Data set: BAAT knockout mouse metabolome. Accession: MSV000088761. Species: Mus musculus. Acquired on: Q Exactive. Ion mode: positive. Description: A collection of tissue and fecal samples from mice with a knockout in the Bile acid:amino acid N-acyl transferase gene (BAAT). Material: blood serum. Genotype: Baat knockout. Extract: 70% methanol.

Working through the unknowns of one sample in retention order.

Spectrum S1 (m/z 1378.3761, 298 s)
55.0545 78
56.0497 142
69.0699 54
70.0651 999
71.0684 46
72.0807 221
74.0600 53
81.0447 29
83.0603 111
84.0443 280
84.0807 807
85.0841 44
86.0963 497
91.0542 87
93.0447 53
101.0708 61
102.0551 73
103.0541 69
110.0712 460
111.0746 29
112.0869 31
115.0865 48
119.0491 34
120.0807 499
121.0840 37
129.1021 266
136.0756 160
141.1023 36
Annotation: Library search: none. No formula scored well. Fragments with one fitting formula: 136.0756 C8H10NO+, 129.1021 C6H13N2O+, 120.0807 C8H10N+, 110.0712 C5H8N3+, 103.0541 C8H7+, 102.0551 C4H8NO2+, 101.0708 C4H9N2O+, 93.0447 C5H5N2+, 91.0542 C7H7+, 86.0963 C5H12N+, 84.0807 C5H10N+, 84.0443 C4H6NO+, 83.0603 C4H7N2+, 74.0600 C3H8NO+, 72.0807 C4H10N+, 70.0651 C4H8N+, 69.0699 C5H9+, 56.0497 C3H6N+, 55.0545 C4H7+. Possible markers: 136.0756 (tyrosine immonium), 120.0807 (phenylalanine immonium), 110.0712 (histidine immonium).

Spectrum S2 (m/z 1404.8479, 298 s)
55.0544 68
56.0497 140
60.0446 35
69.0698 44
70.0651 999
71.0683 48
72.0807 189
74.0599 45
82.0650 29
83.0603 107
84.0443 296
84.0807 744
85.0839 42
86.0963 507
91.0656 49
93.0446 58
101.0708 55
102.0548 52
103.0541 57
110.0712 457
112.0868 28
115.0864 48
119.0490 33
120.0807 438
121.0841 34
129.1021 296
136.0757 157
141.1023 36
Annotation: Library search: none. No formula scored well. Fragments with one fitting formula: 136.0757 C8H10NO+, 129.1021 C6H13N2O+, 120.0807 C8H10N+, 110.0712 C5H8N3+, 103.0541 C8H7+, 102.0548 C4H8NO2+, 101.0708 C4H9N2O+, 93.0446 C5H5N2+, 86.0963 C5H12N+, 84.0807 C5H10N+, 84.0443 C4H6NO+, 83.0603 C4H7N2+, 72.0807 C4H10N+, 70.0651 C4H8N+, 56.0497 C3H6N+, 55.0544 C4H7+. Possible markers: 136.0757 (tyrosine immonium), 120.0807 (phenylalanine immonium), 110.0712 (histidine immonium).

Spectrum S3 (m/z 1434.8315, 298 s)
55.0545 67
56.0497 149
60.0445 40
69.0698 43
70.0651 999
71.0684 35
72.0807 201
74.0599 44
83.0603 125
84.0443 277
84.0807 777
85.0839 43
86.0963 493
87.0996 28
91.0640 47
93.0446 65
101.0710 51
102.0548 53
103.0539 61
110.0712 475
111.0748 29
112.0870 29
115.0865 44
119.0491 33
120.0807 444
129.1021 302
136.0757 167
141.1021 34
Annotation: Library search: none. No formula scored well. Fragments with one fitting formula: 136.0757 C8H10NO+, 129.1021 C6H13N2O+, 120.0807 C8H10N+, 110.0712 C5H8N3+, 103.0539 C8H7+, 102.0548 C4H8NO2+, 101.0710 C4H9N2O+, 93.0446 C5H5N2+, 86.0963 C5H12N+, 84.0807 C5H10N+, 84.0443 C4H6NO+, 83.0603 C4H7N2+, 72.0807 C4H10N+, 70.0651 C4H8N+, 56.0497 C3H6N+, 55.0545 C4H7+. Possible markers: 136.0757 (tyrosine immonium), 120.0807 (phenylalanine immonium), 110.0712 (histidine immonium).

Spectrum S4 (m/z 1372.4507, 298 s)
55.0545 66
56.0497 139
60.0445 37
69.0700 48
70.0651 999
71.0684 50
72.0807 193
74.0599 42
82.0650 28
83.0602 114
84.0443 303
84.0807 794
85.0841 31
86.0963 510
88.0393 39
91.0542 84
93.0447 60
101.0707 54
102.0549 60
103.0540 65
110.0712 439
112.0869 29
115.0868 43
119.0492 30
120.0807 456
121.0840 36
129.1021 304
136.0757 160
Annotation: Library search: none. No formula scored well. Fragments with one fitting formula: 136.0757 C8H10NO+, 129.1021 C6H13N2O+, 120.0807 C8H10N+, 110.0712 C5H8N3+, 103.0540 C8H7+, 102.0549 C4H8NO2+, 101.0707 C4H9N2O+, 93.0447 C5H5N2+, 91.0542 C7H7+, 86.0963 C5H12N+, 84.0807 C5H10N+, 84.0443 C4H6NO+, 83.0602 C4H7N2+, 72.0807 C4H10N+, 70.0651 C4H8N+, 56.0497 C3H6N+, 55.0545 C4H7+. Possible markers: 136.0757 (tyrosine immonium), 120.0807 (phenylalanine immonium), 110.0712 (histidine immonium).

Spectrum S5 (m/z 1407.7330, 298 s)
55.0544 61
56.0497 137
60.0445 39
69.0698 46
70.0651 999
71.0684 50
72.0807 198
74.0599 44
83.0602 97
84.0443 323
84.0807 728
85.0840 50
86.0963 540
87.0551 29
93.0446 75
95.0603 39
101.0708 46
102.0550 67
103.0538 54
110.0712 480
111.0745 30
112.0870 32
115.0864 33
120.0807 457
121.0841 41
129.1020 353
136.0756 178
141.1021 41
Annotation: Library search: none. No formula scored well. Fragments with one fitting formula: 136.0756 C8H10NO+, 129.1020 C6H13N2O+, 120.0807 C8H10N+, 110.0712 C5H8N3+, 103.0538 C8H7+, 102.0550 C4H8NO2+, 93.0446 C5H5N2+, 86.0963 C5H12N+, 84.0807 C5H10N+, 84.0443 C4H6NO+, 83.0602 C4H7N2+, 72.0807 C4H10N+, 70.0651 C4H8N+, 56.0497 C3H6N+, 55.0544 C4H7+. Possible markers: 136.0756 (tyrosine immonium), 120.0807 (phenylalanine immonium), 110.0712 (histidine immonium).

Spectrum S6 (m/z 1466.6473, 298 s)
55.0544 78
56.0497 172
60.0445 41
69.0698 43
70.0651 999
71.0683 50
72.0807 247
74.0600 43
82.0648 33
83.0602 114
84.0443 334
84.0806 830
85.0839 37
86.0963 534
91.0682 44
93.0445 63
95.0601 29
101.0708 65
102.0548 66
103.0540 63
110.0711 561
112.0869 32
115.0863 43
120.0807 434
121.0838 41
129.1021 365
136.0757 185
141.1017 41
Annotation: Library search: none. No formula scored well. Fragments with one fitting formula: 136.0757 C8H10NO+, 129.1021 C6H13N2O+, 120.0807 C8H10N+, 110.0711 C5H8N3+, 103.0540 C8H7+, 102.0548 C4H8NO2+, 101.0708 C4H9N2O+, 93.0445 C5H5N2+, 86.0963 C5H12N+, 84.0806 C5H10N+, 84.0443 C4H6NO+, 83.0602 C4H7N2+, 72.0807 C4H10N+, 70.0651 C4H8N+, 56.0497 C3H6N+, 55.0544 C4H7+. Possible markers: 136.0757 (tyrosine immonium), 120.0807 (phenylalanine immonium), 110.0711 (histidine immonium).

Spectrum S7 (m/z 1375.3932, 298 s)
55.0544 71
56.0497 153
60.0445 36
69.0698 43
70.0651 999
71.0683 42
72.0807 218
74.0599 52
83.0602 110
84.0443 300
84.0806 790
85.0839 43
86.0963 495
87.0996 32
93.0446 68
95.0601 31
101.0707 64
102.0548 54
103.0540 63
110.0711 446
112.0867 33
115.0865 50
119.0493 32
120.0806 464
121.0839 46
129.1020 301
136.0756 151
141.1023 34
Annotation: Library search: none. No formula scored well. Fragments with one fitting formula: 136.0756 C8H10NO+, 129.1020 C6H13N2O+, 120.0806 C8H10N+, 115.0865 C5H11N2O+, 110.0711 C5H8N3+, 103.0540 C8H7+, 102.0548 C4H8NO2+, 101.0707 C4H9N2O+, 93.0446 C5H5N2+, 86.0963 C5H12N+, 84.0806 C5H10N+, 84.0443 C4H6NO+, 83.0602 C4H7N2+, 74.0599 C3H8NO+, 72.0807 C4H10N+, 70.0651 C4H8N+, 56.0497 C3H6N+, 55.0544 C4H7+. Possible markers: 136.0756 (tyrosine immonium), 120.0806 (phenylalanine immonium), 110.0711 (histidine immonium).

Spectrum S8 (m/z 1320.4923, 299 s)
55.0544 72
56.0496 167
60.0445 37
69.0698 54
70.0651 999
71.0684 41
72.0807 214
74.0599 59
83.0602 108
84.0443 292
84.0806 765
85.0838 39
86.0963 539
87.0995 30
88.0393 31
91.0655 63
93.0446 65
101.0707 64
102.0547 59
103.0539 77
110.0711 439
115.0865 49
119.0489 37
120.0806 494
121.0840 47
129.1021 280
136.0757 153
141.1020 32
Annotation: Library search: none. No formula scored well. Fragments with one fitting formula: 136.0757 C8H10NO+, 129.1021 C6H13N2O+, 120.0806 C8H10N+, 110.0711 C5H8N3+, 103.0539 C8H7+, 102.0547 C4H8NO2+, 101.0707 C4H9N2O+, 93.0446 C5H5N2+, 86.0963 C5H12N+, 84.0806 C5H10N+, 84.0443 C4H6NO+, 83.0602 C4H7N2+, 74.0599 C3H8NO+, 72.0807 C4H10N+, 70.0651 C4H8N+, 69.0698 C5H9+, 56.0496 C3H6N+, 55.0544 C4H7+. Possible markers: 136.0757 (tyrosine immonium), 120.0806 (phenylalanine immonium), 110.0711 (histidine immonium).

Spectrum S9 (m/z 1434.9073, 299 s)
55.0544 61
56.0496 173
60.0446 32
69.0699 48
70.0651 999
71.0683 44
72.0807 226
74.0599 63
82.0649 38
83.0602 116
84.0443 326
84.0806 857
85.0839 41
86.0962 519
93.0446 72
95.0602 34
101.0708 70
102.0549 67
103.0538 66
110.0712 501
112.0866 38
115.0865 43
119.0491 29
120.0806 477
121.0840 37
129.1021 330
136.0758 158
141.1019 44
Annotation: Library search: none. No formula scored well. Fragments with one fitting formula: 136.0758 C8H10NO+, 129.1021 C6H13N2O+, 120.0806 C8H10N+, 110.0712 C5H8N3+, 103.0538 C8H7+, 102.0549 C4H8NO2+, 101.0708 C4H9N2O+, 93.0446 C5H5N2+, 86.0962 C5H12N+, 84.0806 C5H10N+, 84.0443 C4H6NO+, 83.0602 C4H7N2+, 74.0599 C3H8NO+, 72.0807 C4H10N+, 70.0651 C4H8N+, 56.0496 C3H6N+, 55.0544 C4H7+. Possible markers: 136.0758 (tyrosine immonium), 120.0806 (phenylalanine immonium), 110.0712 (histidine immonium).

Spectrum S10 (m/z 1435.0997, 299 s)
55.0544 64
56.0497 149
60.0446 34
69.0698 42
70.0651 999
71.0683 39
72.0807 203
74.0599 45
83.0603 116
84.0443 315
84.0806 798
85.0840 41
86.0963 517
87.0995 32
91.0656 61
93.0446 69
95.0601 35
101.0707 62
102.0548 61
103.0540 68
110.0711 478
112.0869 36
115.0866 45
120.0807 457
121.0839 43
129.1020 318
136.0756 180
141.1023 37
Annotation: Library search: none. No formula scored well. Fragments with one fitting formula: 136.0756 C8H10NO+, 129.1020 C6H13N2O+, 120.0807 C8H10N+, 110.0711 C5H8N3+, 103.0540 C8H7+, 102.0548 C4H8NO2+, 101.0707 C4H9N2O+, 93.0446 C5H5N2+, 86.0963 C5H12N+, 84.0806 C5H10N+, 84.0443 C4H6NO+, 83.0603 C4H7N2+, 72.0807 C4H10N+, 70.0651 C4H8N+, 56.0497 C3H6N+, 55.0544 C4H7+. Possible markers: 136.0756 (tyrosine immonium), 120.0807 (phenylalanine immonium), 110.0711 (histidine immonium).

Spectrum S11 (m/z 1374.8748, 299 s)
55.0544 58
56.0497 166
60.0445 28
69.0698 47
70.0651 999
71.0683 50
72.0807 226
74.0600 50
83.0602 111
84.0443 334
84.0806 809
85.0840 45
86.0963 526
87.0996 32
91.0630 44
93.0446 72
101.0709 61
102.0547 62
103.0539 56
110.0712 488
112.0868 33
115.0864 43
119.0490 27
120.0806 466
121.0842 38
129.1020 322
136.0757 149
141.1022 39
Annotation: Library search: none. No formula scored well. Fragments with one fitting formula: 136.0757 C8H10NO+, 129.1020 C6H13N2O+, 120.0806 C8H10N+, 110.0712 C5H8N3+, 103.0539 C8H7+, 102.0547 C4H8NO2+, 101.0709 C4H9N2O+, 93.0446 C5H5N2+, 86.0963 C5H12N+, 84.0806 C5H10N+, 84.0443 C4H6NO+, 83.0602 C4H7N2+, 72.0807 C4H10N+, 70.0651 C4H8N+, 56.0497 C3H6N+, 55.0544 C4H7+. Possible markers: 120.0806 (phenylalanine immonium), 110.0712 (histidine immonium), 86.0963 (leucine or isoleucine immonium).

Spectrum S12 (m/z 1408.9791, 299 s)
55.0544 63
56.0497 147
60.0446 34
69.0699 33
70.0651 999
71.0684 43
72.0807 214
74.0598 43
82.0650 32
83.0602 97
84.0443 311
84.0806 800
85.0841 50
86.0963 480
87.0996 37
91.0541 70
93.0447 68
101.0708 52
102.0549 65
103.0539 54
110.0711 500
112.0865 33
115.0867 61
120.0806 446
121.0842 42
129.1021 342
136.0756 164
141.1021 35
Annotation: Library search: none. No formula scored well. Fragments with one fitting formula: 136.0756 C8H10NO+, 129.1021 C6H13N2O+, 120.0806 C8H10N+, 115.0867 C5H11N2O+, 110.0711 C5H8N3+, 103.0539 C8H7+, 102.0549 C4H8NO2+, 101.0708 C4H9N2O+, 93.0447 C5H5N2+, 91.0541 C7H7+, 86.0963 C5H12N+, 84.0806 C5H10N+, 84.0443 C4H6NO+, 83.0602 C4H7N2+, 72.0807 C4H10N+, 70.0651 C4H8N+, 56.0497 C3H6N+, 55.0544 C4H7+. Possible markers: 136.0756 (tyrosine immonium), 120.0806 (phenylalanine immonium), 110.0711 (histidine immonium).

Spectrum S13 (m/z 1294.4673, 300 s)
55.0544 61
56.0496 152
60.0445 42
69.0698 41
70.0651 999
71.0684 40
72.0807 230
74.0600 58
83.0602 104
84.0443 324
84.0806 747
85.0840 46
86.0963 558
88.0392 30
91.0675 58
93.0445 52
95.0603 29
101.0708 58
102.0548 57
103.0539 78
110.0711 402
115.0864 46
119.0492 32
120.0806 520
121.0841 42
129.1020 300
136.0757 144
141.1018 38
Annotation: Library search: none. No formula scored well. Fragments with one fitting formula: 136.0757 C8H10NO+, 129.1020 C6H13N2O+, 120.0806 C8H10N+, 110.0711 C5H8N3+, 103.0539 C8H7+, 102.0548 C4H8NO2+, 101.0708 C4H9N2O+, 93.0445 C5H5N2+, 86.0963 C5H12N+, 84.0806 C5H10N+, 84.0443 C4H6NO+, 83.0602 C4H7N2+, 74.0600 C3H8NO+, 72.0807 C4H10N+, 70.0651 C4H8N+, 56.0496 C3H6N+, 55.0544 C4H7+. Possible markers: 120.0806 (phenylalanine immonium), 110.0711 (histidine immonium), 86.0963 (leucine or isoleucine immonium).

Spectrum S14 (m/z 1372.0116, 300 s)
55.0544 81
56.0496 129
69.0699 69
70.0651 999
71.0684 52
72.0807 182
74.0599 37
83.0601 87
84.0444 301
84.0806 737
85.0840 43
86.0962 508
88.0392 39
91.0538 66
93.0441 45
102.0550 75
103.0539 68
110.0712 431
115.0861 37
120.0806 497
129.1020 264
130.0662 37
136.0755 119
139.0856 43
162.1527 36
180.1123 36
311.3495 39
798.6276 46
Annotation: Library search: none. No formula scored well. Fragments with one fitting formula: 136.0755 C8H10NO+, 129.1020 C6H13N2O+, 120.0806 C8H10N+, 110.0712 C5H8N3+, 103.0539 C8H7+, 102.0550 C4H8NO2+, 91.0538 C7H7+, 86.0962 C5H12N+, 84.0806 C5H10N+, 84.0444 C4H6NO+, 83.0601 C4H7N2+, 72.0807 C4H10N+, 70.0651 C4H8N+, 69.0699 C5H9+, 56.0496 C3H6N+, 55.0544 C4H7+. Possible markers: 120.0806 (phenylalanine immonium), 110.0712 (histidine immonium), 86.0962 (leucine or isoleucine immonium).

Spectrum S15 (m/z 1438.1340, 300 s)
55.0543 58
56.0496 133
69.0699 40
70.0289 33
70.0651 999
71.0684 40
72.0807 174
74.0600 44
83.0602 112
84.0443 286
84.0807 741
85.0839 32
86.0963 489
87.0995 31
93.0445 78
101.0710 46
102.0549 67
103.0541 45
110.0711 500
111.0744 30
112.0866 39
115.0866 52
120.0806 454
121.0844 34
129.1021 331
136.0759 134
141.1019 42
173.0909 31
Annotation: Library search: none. No formula scored well. Fragments with one fitting formula: 136.0759 C8H10NO+, 129.1021 C6H13N2O+, 120.0806 C8H10N+, 115.0866 C5H11N2O+, 110.0711 C5H8N3+, 102.0549 C4H8NO2+, 93.0445 C5H5N2+, 86.0963 C5H12N+, 84.0807 C5H10N+, 84.0443 C4H6NO+, 83.0602 C4H7N2+, 72.0807 C4H10N+, 70.0651 C4H8N+, 56.0496 C3H6N+, 55.0543 C4H7+. Possible markers: 120.0806 (phenylalanine immonium), 110.0711 (histidine immonium), 86.0963 (leucine or isoleucine immonium).
